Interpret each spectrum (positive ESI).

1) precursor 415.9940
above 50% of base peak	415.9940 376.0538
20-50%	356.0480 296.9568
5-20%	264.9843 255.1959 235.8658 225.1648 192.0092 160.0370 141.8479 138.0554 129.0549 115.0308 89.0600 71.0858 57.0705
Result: Fragments with one fitting formula: 138.0554 C7H8NO2+, 129.0549 C6H9O3+, 89.0600 C4H9O2+, 71.0858 C5H11+, 57.0705 C4H9+. Formula: undetermined. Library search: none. Elutes at 3.3 min.

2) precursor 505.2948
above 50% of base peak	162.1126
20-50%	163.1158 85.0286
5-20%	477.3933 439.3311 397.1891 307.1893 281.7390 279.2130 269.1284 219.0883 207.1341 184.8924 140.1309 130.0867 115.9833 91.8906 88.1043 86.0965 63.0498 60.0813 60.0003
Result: Fragments with one fitting formula: 162.1126 C7H16NO3+, 130.0867 C6H12NO2+, 86.0965 C5H12N+, 85.0286 C4H5O2+, 60.0813 C3H10N+. Often a marker: 85.0286 (the acylcarnitine marker); isomers are possible. Formula: undetermined. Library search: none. Elutes at 3.4 min.

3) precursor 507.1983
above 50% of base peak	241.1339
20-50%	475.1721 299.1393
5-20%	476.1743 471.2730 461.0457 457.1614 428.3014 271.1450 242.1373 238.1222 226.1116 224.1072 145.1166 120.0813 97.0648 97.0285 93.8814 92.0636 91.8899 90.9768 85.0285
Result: Mass differences fit CH4O to 475.1721. Fragments with one fitting formula: 120.0813 C8H10N+, 97.0648 C6H9O+, 97.0285 C5H5O2+, 85.0285 C4H5O2+. Ranked ion formulas (unconfirmed): C24H31N2O10+ (score 0.09, explains 63%). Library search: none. Elutes at 3.4 min.

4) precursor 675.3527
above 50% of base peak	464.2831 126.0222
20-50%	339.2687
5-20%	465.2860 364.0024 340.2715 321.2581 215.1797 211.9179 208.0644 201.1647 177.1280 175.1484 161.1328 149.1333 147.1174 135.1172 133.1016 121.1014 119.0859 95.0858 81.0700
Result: Ion C32H55N2O11S+, likely [M+NH4]+ of C32H51NO11S; structure open. Elutes at 3.6 min.
Candidates for C32H51NO11S [M+NH4]+, with the chance of each: 0.20 CC(CCC(=O)NCCS(=O)(=O)O)C1CCC2C3CC=C4CC(OC5OC(C(=O)O)C(O)C(O)C5O)CCC4(C)C3CCC12C (in silico); 0.80 other
Peaks: 464.2831: C26H42NO4S+; 339.2687: C24H35O+; 215.1797: C16H23+; 208.0644: C7H14NO4S+; 201.1647: C15H21+; 177.1280: C12H17O+; 175.1484: C13H19+; 161.1328: C12H17+; 149.1333: C11H17+; 147.1174: C11H15+; 135.1172: C10H15+; 133.1016: C10H13+; 126.0222: C2H8NO3S+; 121.1014: C9H13+; 119.0859: C9H11+; 95.0858: C7H11+; 81.0700: C6H9+

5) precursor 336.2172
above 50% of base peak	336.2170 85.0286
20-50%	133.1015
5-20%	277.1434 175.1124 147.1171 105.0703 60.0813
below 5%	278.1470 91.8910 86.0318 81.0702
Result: Tentatively the lipid CAR 12:4 (C19H29NO4, [M+H]+). Elutes at 3.6 min.
Peaks: 336.2170: C19H30NO4+ (precursor); 277.1434: C16H21O4+ (C3H9N lost); 175.1124: C12H15O+; 147.1171: C11H15+; 133.1015: C10H13+; 105.0703: C8H9+; 85.0286: C4H5O2+; 60.0813: C3H10N+

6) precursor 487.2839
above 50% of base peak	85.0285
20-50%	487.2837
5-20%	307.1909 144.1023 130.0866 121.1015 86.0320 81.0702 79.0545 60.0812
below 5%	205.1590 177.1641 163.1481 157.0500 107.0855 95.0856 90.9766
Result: Ranked ion formulas (unconfirmed): C24H43N2O6S+ (score 0.71, explains 91%). Assuming C24H43N2O6S+: peaks explained: 307.1909 C18H27O4+, 205.1590 C14H21O+, 177.1641 C13H21+, 163.1481 C12H19+, 144.1023 C7H14NO2+, 130.0866 C6H12NO2+, 121.1015 C9H13+, 107.0855 C8H11+, 95.0856 C7H11+, 85.0285 C4H5O2+, 81.0702 C6H9+, 79.0545 C6H7+, 60.0812 C3H10N+. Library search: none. Elutes at 3.6 min.

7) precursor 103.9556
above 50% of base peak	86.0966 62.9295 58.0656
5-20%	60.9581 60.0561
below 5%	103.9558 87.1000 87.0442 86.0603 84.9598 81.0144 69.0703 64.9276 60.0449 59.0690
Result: Formula: undetermined. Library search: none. Elutes at 3.6 min.

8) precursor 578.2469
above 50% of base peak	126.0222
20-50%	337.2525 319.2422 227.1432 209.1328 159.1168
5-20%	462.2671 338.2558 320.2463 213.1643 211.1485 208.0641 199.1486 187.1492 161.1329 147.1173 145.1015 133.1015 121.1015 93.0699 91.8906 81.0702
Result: [M+H-H2O]+ of C26H45NO10S2; a weak lead is 3-Sulfocholyltaurine, CC(CCC(=O)NCCS(=O)(=O)O)C1CCC2C3C(O)CC4CC(OS(=O)(=O)O)CCC4(C)C3CC(O)C12C or something close to it. Likely class: Steroids and steroid derivatives. Elutes at 3.6 min.
Candidates, with the chance of each: 0.19 3-Sulfocholyltaurine, CC(CCC(=O)NCCS(=O)(=O)O)C1CCC2C3C(O)CC4CC(OS(=O)(=O)O)CCC4(C)C3CC(O)C12C as [M+H-H2O]+; 0.07 CC(CCC(=O)NCCS(=O)(=O)O)C1CCC2C3C(OS(=O)(=O)O)CC4CC(O)CCC4(C)C3CC(O)C12C as [M+H-H2O]+; 0.06 CC(CCC(=O)NCCS(=O)(=O)O)C1CCC2C3C(O)C=C4CC(OS(=O)(=O)O)CCC4(C)C3CCC12C as [M+H]+; 0.68 other
Peaks: 337.2525: C24H33O+; 319.2422: C24H31+; 227.1432: C16H19O+; 213.1643: C16H21+; 211.1485: C16H19+; 209.1328: C16H17+; 208.0641: C7H14NO4S+; 199.1486: C15H19+; 187.1492: C14H19+; 161.1329: C12H17+; 159.1168: C12H15+; 147.1173: C11H15+; 145.1015: C11H13+; 133.1015: C10H13+; 126.0222: C2H8NO3S+; 121.1015: C9H13+; 93.0699: C7H9+; 81.0702: C6H9+

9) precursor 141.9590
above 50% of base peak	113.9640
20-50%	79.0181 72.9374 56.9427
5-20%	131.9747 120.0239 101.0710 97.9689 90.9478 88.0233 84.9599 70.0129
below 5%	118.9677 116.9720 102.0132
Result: Reads as inorganic or metal-containing ion. Elutes at 3.7 min.

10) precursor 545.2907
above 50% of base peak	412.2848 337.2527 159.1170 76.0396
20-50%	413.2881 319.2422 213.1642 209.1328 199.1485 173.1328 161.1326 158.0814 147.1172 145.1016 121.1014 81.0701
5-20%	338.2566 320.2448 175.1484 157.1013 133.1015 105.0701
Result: Fragments with one fitting formula: 173.1328 C13H17+, 161.1326 C12H17+, 159.1170 C12H15+, 158.0814 C7H12NO3+, 157.1013 C12H13+, 147.1172 C11H15+, 145.1016 C11H13+, 133.1015 C10H13+, 121.1014 C9H13+, 105.0701 C8H9+, 81.0701 C6H9+, 76.0396 C2H6NO2+. Formula: undetermined. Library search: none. Elutes at 3.7 min.

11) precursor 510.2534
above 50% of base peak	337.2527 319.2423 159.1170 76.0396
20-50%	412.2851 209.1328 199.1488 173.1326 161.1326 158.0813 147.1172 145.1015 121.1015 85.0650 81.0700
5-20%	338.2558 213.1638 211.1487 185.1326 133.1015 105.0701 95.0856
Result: Ion formula probably C26H40NO7S+. Likely class: Steroids and steroid derivatives. Elutes at 3.7 min.
Peaks: 412.2851: C26H38NO3+ (H2O4S lost); 337.2527: C24H33O+; 319.2423: C24H31+; 213.1638: C16H21+; 211.1487: C16H19+; 209.1328: C16H17+; 199.1488: C15H19+; 185.1326: C14H17+; 173.1326: C13H17+; 161.1326: C12H17+; 159.1170: C12H15+; 158.0813: C7H12NO3+; 147.1172: C11H15+; 145.1015: C11H13+; 133.1015: C10H13+; 121.1015: C9H13+; 105.0701: C8H9+; 95.0856: C7H11+; 85.0650: C5H9O+; 81.0700: C6H9+; 76.0396: C2H6NO2+

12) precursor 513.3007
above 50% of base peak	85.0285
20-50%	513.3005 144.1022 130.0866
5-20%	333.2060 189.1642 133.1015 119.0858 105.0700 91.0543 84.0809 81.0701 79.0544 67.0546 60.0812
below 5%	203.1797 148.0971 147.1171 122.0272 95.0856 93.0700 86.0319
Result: Fragments with one fitting formula: 144.1022 C7H14NO2+, 133.1015 C10H13+, 130.0866 C6H12NO2+, 119.0858 C9H11+, 105.0700 C8H9+, 91.0543 C7H7+, 85.0285 C4H5O2+, 84.0809 C5H10N+, 81.0701 C6H9+, 79.0544 C6H7+, 67.0546 C5H7+, 60.0812 C3H10N+. Often a marker: 85.0285 (the acylcarnitine marker); isomers are possible. Ranked ion formulas (unconfirmed): C26H45N2O6S+ (score 0.09, explains 97%). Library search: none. Elutes at 3.8 min.

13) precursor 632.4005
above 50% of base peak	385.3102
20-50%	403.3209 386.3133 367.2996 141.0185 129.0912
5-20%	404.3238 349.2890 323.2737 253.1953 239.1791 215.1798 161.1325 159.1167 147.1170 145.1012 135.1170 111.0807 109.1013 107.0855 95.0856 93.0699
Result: Ion C32H58NO11+, likely [M+NH4]+ of C32H54O11; structure open. Likely class: Steroids and steroid derivatives. Elutes at 3.9 min.
Peaks: 403.3209: C26H43O3+; 323.2737: C24H35+; 253.1953: C19H25+; 239.1791: C18H23+; 215.1798: C16H23+; 161.1325: C12H17+; 159.1167: C12H15+; 147.1170: C11H15+; 145.1012: C11H13+; 141.0185: C6H5O4+; 135.1170: C10H15+; 129.0912: C7H13O2+; 111.0807: C7H11O+; 109.1013: C8H13+; 107.0855: C8H11+; 95.0856: C7H11+; 93.0699: C7H9+

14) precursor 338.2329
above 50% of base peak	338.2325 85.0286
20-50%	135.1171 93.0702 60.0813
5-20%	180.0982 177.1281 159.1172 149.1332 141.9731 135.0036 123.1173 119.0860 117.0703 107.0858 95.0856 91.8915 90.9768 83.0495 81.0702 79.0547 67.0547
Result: Tentatively the lipid CAR 12:3 (C19H31NO4, [M+H]+). Elutes at 3.9 min.
Peaks: 338.2325: C19H32NO4+ (precursor); 177.1281: C12H17O+; 159.1172: C12H15+; 149.1332: C11H17+; 135.1171: C10H15+; 123.1173: C9H15+; 119.0860: C9H11+; 117.0703: C9H9+; 107.0858: C8H11+; 95.0856: C7H11+; 93.0702: C7H9+; 85.0286: C4H5O2+; 83.0495: C5H7O+; 81.0702: C6H9+; 79.0547: C6H7+; 67.0547: C5H7+; 60.0813: C3H10N+

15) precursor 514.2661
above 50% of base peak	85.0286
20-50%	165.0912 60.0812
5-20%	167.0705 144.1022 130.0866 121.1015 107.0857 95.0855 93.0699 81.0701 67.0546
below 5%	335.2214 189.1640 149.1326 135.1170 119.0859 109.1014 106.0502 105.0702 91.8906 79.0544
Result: The ion is C25H40NO10+. A better scan would help confirm this. Elutes at 3.9 min.
Peaks: 335.2214: C20H31O4+; 167.0705: C9H11O3+; 165.0912: C10H13O2+; 135.1170: C10H15+; 121.1015: C9H13+; 109.1014: C8H13+; 107.0857: C8H11+; 95.0855: C7H11+; 93.0699: C7H9+; 85.0286: C4H5O2+; 81.0701: C6H9+; 67.0546: C5H7+

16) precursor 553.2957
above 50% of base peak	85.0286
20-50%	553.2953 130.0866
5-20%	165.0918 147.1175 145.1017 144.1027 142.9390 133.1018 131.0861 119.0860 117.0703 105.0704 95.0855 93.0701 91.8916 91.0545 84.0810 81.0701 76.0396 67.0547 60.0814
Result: Fragments with one fitting formula: 165.0918 C10H13O2+, 147.1175 C11H15+, 145.1017 C11H13+, 133.1018 C10H13+, 131.0861 C10H11+, 130.0866 C6H12NO2+, 119.0860 C9H11+, 117.0703 C9H9+, 105.0704 C8H9+, 95.0855 C7H11+, 93.0701 C7H9+, 91.0545 C7H7+, 85.0286 C4H5O2+, 84.0810 C5H10N+, 81.0701 C6H9+, 76.0396 C2H6NO2+, 67.0547 C5H7+, 60.0814 C3H10N+. Often a marker: 85.0286 (the acylcarnitine marker); isomers are possible. Formula: undetermined. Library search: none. Elutes at 4.1 min.

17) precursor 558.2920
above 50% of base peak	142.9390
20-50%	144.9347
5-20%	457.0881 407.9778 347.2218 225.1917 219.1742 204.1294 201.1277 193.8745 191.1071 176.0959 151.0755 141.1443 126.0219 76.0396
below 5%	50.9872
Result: The ion is C27H44NO11+. A better scan would help confirm this. Much of the strong signal is not assigned to this ion. Elutes at 4.1 min.

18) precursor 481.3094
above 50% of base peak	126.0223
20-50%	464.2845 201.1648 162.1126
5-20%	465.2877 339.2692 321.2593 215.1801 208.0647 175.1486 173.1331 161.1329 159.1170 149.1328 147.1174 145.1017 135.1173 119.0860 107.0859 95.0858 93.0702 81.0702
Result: Ranked ion formulas (unconfirmed): C26H45N2O4S+ (score 0.83, explains 96%). Assuming C26H45N2O4S+: fragments: 464.2845 C26H42NO4S+, 339.2692 C24H35O+, 215.1801 C16H23+, 208.0647 C7H14NO4S+, 201.1648 C15H21+, 175.1486 C13H19+, 173.1331 C13H17+, 162.1126 C7H16NO3+, 161.1329 C12H17+, 159.1170 C12H15+, 149.1328 C11H17+, 147.1174 C11H15+, 145.1017 C11H13+, 135.1173 C10H15+, 126.0223 C2H8NO3S+, 119.0860 C9H11+, 107.0859 C8H11+, 95.0858 C7H11+, 93.0702 C7H9+, 81.0702 C6H9+. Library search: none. Elutes at 4.2 min.

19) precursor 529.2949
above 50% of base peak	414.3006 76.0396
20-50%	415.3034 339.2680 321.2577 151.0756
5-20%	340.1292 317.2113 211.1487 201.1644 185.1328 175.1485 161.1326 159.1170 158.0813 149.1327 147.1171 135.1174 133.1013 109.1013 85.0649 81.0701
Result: Ion C26H45N2O7S+, likely [M+NH4]+ of C26H41NO7S; structure open. Elutes at 4.2 min.
Candidates for C26H41NO7S [M+NH4]+, with the chance of each: 0.49 CC(CCC(=O)NCC(=O)O)C1CCC2C3CC=C4CC(OS(=O)(=O)O)CCC4(C)C3CCC12C; 0.51 other
Peaks: 339.2680: C24H35O+; 317.2113: C20H29O3+; 211.1487: C16H19+; 201.1644: C15H21+; 185.1328: C14H17+; 175.1485: C13H19+; 161.1326: C12H17+; 159.1170: C12H15+; 158.0813: C7H12NO3+; 151.0756: C9H11O2+; 149.1327: C11H17+; 147.1171: C11H15+; 135.1174: C10H15+; 133.1013: C10H13+; 109.1013: C8H13+; 85.0649: C5H9O+; 81.0701: C6H9+; 76.0396: C2H6NO2+

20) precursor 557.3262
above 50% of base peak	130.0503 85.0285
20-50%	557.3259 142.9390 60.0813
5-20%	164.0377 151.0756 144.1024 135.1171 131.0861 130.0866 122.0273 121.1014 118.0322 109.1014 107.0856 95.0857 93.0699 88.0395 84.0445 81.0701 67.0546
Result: Fragments with one fitting formula: 151.0756 C9H11O2+, 144.1024 C7H14NO2+, 135.1171 C10H15+, 131.0861 C10H11+, 130.0866 C6H12NO2+, 130.0503 C5H8NO3+, 121.1014 C9H13+, 109.1014 C8H13+, 107.0856 C8H11+, 95.0857 C7H11+, 93.0699 C7H9+, 88.0395 C3H6NO2+, 85.0285 C4H5O2+, 84.0445 C4H6NO+, 81.0701 C6H9+, 67.0546 C5H7+, 60.0813 C3H10N+. Often a marker: 85.0285 (the acylcarnitine marker); isomers are possible. Ranked ion formulas (unconfirmed): C28H49N2O7S+ (score 0.21, explains 94%). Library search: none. Elutes at 4.2 min.

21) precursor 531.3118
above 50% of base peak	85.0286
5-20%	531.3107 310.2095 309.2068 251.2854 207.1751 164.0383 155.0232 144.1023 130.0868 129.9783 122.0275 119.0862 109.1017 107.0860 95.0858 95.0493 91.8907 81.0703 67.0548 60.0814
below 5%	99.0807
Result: Fragments with one fitting formula: 144.1023 C7H14NO2+, 130.0868 C6H12NO2+, 119.0862 C9H11+, 109.1017 C8H13+, 107.0860 C8H11+, 95.0858 C7H11+, 95.0493 C6H7O+, 85.0286 C4H5O2+, 81.0703 C6H9+, 67.0548 C5H7+, 60.0814 C3H10N+. Often a marker: 85.0286 (the acylcarnitine marker); isomers are possible. Formula: undetermined. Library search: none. Elutes at 4.2 min.

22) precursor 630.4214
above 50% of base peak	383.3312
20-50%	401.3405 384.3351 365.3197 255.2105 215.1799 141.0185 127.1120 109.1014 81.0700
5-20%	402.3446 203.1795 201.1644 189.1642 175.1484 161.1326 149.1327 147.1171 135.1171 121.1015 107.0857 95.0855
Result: Ion C33H60NO10+, likely [M+NH4]+ of C33H56O10; structure open. Likely class: Steroids and steroid derivatives. Elutes at 4.2 min.
Peaks: 255.2105: C19H27+; 215.1799: C16H23+; 203.1795: C15H23+; 201.1644: C15H21+; 189.1642: C14H21+; 175.1484: C13H19+; 161.1326: C12H17+; 149.1327: C11H17+; 147.1171: C11H15+; 141.0185: C6H5O4+; 135.1171: C10H15+; 127.1120: C8H15O+; 121.1015: C9H13+; 109.1014: C8H13+; 107.0857: C8H11+; 95.0855: C7H11+; 81.0700: C6H9+

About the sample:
Source: Homo sapiens
Mass spectrometer: Q Exactive
Preparation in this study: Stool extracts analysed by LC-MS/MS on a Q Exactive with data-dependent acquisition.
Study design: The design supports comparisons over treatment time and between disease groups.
Sample metadata: material: feces; time: week 1; clinical group: Crohn's disease
Title: Untargeted Metabolomics Samples UCSD
Keywords: untargeted metabolomics, LCMS
